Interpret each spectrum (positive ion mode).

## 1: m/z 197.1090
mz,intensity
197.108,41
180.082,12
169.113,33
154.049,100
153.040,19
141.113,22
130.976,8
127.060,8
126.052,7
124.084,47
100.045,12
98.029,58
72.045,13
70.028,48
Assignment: Precursor loses NH3 to 180.082, CO to 169.113. Elutes at 269 s.

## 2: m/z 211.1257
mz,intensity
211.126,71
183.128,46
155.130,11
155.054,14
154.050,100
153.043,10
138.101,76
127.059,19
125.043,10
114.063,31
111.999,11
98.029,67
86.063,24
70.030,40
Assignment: No annotation. Elutes at 231 s.

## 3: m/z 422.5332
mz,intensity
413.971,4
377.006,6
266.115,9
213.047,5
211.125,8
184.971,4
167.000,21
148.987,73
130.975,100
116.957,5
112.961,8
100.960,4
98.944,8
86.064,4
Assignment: Likely inorganic or metal-containing ion. (p = 0.80). Elutes at 248 s.

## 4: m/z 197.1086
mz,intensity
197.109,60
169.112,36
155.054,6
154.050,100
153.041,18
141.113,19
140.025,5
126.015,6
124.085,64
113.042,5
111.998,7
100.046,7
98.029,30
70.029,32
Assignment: Unknown. Elutes at 236 s.

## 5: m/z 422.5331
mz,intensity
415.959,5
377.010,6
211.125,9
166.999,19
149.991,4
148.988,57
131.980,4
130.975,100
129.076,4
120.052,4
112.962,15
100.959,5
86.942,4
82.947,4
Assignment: Likely inorganic or metal-containing ion. (p = 0.80). Elutes at 260 s.

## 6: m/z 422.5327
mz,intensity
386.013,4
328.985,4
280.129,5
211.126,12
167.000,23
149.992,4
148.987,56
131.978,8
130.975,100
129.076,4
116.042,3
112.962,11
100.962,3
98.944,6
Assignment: Likely inorganic or metal-containing ion. (p = 0.80). Elutes at 257 s.

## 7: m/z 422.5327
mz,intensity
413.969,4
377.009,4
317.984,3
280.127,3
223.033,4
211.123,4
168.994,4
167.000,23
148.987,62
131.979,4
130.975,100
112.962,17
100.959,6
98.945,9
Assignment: Likely inorganic or metal-containing ion. (p = 0.80). Elutes at 258 s.

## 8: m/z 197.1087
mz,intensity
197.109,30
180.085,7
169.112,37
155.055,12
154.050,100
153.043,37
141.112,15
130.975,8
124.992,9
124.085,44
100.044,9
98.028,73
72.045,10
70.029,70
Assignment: No annotation. Elutes at 272 s.

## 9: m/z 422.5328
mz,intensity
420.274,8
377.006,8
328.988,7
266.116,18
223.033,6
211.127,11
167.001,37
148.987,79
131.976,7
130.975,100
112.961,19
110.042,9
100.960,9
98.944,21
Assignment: Likely inorganic or metal-containing ion. (p = 0.80). Elutes at 248 s.

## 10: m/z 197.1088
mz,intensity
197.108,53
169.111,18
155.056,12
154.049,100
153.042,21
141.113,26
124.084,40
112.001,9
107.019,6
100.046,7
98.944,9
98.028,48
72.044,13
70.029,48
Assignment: Unassigned. Elutes at 234 s.

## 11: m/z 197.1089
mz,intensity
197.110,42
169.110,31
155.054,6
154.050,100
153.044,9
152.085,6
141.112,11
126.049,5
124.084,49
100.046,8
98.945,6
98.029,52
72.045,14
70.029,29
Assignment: Not annotated. Elutes at 267 s.

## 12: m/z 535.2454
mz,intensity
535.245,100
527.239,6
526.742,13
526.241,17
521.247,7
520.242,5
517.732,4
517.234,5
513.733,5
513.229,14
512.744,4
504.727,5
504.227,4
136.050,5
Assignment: Precursor loses H2O to 517.234. By mass alone: 136.050 C6H6N3O+. Elutes at 247 s.

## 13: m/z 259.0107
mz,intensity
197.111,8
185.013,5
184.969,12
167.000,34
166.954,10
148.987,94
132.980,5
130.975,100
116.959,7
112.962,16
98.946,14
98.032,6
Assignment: Likely inorganic or metal-containing ion. A better scan would help confirm this. (p = 0.78). Elutes at 269 s.

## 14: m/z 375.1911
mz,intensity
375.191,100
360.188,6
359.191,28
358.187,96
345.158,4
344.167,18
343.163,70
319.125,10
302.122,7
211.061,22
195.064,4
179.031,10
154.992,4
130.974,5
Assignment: Tentative composition C20H27N2O5+. This ion alone may not settle the call. Elutes at 276 s.

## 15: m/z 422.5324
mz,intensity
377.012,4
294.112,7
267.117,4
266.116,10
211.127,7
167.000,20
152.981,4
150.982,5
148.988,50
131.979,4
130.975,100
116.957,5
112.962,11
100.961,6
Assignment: Likely inorganic or metal-containing ion. (p = 0.80). Elutes at 262 s.

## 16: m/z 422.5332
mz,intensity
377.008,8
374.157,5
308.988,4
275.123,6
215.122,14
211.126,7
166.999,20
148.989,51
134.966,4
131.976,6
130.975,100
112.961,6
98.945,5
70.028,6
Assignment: Likely inorganic or metal-containing ion. (p = 0.80). Elutes at 241 s.

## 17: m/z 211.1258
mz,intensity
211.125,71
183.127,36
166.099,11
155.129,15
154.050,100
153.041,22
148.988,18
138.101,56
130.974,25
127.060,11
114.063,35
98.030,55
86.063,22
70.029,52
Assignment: No confident match or formula. Elutes at 268 s.

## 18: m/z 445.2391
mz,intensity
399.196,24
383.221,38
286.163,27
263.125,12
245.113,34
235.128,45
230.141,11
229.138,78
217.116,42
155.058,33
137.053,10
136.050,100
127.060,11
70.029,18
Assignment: Probably not a sample metabolite as such: magnesium adduct ion, MgC17H38N2O8Na+. (p = 0.53). Elutes at 204 s.

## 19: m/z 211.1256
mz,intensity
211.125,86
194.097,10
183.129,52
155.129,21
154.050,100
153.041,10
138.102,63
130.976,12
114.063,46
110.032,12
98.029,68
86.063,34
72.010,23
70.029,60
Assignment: No confident match or formula. Elutes at 233 s.

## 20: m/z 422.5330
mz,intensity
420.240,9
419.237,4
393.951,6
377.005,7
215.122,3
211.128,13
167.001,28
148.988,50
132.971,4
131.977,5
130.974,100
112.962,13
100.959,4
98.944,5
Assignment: Likely inorganic or metal-containing ion. (p = 0.80). Elutes at 245 s.

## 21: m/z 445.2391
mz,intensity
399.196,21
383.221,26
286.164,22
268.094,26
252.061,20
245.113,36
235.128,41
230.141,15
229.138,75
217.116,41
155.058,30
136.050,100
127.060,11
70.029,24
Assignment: Probably not a sample metabolite as such: magnesium adduct ion, MgC17H38N2O8Na+. (p = 0.53). Elutes at 207 s.

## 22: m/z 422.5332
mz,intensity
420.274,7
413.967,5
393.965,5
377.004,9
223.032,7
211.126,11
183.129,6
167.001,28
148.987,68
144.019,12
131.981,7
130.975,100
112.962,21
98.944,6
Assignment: Likely inorganic or metal-containing ion. (p = 0.80). Elutes at 250 s.

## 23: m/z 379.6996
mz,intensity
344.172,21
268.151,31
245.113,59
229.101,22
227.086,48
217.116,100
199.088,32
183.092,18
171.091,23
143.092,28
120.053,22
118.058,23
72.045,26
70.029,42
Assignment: By mass alone: 143.092 C5H11N4O+. Elutes at 190 s.

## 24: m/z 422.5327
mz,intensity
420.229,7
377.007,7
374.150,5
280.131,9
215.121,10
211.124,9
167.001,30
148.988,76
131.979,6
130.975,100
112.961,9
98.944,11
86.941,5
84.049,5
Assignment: Likely inorganic or metal-containing ion. (p = 0.80). Elutes at 243 s.

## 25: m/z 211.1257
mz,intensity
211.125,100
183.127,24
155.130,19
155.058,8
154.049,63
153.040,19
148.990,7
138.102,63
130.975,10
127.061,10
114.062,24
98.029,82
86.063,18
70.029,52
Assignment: No confident match or formula. Elutes at 267 s.

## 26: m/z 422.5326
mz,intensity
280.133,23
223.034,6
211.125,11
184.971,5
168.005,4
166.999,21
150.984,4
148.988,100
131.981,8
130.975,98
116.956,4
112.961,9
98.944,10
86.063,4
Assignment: Likely inorganic or metal-containing ion. (p = 0.80). Elutes at 256 s.

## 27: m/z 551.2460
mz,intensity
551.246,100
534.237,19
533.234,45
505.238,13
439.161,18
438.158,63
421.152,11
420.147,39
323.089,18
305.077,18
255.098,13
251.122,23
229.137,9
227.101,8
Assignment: Precursor loses H2O to 533.234, CH2O2 to 505.238. Elutes at 218 s.

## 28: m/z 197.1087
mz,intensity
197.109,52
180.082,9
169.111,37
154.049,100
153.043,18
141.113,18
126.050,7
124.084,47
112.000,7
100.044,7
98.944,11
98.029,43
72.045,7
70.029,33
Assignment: Not annotated. Elutes at 233 s.

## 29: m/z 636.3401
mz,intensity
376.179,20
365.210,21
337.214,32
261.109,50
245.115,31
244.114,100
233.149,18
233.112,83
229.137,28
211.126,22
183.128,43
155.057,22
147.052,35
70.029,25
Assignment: By mass alone: 70.029 C3H4NO+. Elutes at 190 s.

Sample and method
Source given for the study: Skin microbe isolates
Instrument: impact HD
Study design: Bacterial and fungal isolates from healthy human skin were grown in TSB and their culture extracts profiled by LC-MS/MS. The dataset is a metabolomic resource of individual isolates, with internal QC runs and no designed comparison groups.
Extract: SPE HLB, 100% MeOH elution
Medium: TSB
Setting: human skin isolate
Material: culture extract of skin isolate
Title: Human Skin Microbiome Isolates
